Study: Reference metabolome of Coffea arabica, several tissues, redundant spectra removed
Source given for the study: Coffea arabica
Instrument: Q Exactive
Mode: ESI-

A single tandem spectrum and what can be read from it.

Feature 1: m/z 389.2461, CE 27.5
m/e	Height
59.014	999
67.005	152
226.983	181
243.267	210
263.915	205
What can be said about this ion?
By mass alone: 59.014 C2H3O2-. Candidate ion formulas, none certain: C20H38O5P- (score 0.09, explains 37%).
